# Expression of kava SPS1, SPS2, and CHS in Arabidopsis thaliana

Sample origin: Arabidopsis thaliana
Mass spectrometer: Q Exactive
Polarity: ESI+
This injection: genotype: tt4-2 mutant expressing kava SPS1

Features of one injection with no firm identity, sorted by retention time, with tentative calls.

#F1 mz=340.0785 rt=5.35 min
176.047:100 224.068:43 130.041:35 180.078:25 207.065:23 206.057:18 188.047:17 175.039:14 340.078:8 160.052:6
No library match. Ranked ion formulas (unconfirmed): C16H13F3NO4+ 0.31; C16H15NNaO6+ 0.08.

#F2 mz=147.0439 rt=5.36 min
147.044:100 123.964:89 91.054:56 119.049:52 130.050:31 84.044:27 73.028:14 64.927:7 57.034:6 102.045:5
The ion is C9H7O2+. This scan alone may not settle the call.

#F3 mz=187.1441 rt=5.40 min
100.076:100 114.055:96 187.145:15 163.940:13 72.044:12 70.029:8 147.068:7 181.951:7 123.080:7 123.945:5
Likely N,N-diethylmorpholine-4-carboxamide, CCN(CC)C(=O)N1CCOCC1 (C9H18N2O2, [M+H]+). Class: Oxazinanes. Confidence 0.75.
Peak formulas, by exact mass: 70.029 = C3H4NO+; 72.044 = C3H6NO+; 100.076 = C5H10NO+ methylene-morpholinium; 114.055 = C5H8NO2+ (piece *C(=O)N1CCOCC1); 123.080 = C8H11O+ (CH8N2O lost); 187.145 = precursor
Chance of each structure for C9H18N2O2 [M+H]+: N,N-diethylmorpholine-4-carboxamide, CCN(CC)C(=O)N1CCOCC1 0.75; none of these 0.25

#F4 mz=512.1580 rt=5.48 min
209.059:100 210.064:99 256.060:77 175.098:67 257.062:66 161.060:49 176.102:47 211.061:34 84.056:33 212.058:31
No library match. Formula: undetermined. Small ions: 84.056 C3H6N3+.

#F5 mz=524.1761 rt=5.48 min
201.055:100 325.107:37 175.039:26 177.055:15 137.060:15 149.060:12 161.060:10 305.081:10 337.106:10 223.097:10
[M+NH4]+ of C24H26O12; best candidate, uncertain: Feruloylmalate(4-O-8)Coniferyl alcohol-2, COc1cc(C(O)C(CO)Oc2ccc(C=CC(=O)OC(CC(=O)O)C(=O)O)cc2OC)ccc1O. Confidence 0.61.
Peak formulas, by exact mass: 137.060 = C8H9O2+; 149.060 = C9H9O2+; 161.060 = C10H9O2+; 175.039 = C10H7O3+; 177.055 = C10H9O3+; 201.055 = C12H9O3+; 223.097 = C12H15O4+; 325.107 = C19H17O5+
Chance of each structure for C24H26O12 [M+NH4]+: Feruloylmalate(4-O-8)Coniferyl alcohol-2, COc1cc(C(O)C(CO)Oc2ccc(C=CC(=O)OC(CC(=O)O)C(=O)O)cc2OC)ccc1O 0.61; none of these 0.39

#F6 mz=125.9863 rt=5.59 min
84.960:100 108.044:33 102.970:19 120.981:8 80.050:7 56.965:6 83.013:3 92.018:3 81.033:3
Reads as calcium adduct ion (CaC3H4NO2+). Confidence 0.65.

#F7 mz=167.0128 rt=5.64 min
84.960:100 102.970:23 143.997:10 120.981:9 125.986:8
Likely inorganic or metal-containing ion. Confidence 0.80.

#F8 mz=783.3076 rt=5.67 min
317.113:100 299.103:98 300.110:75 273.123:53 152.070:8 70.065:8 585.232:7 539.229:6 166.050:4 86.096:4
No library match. Formula: undetermined. Small ions: 152.070 C8H10NO2+, 70.065 C4H8N+.
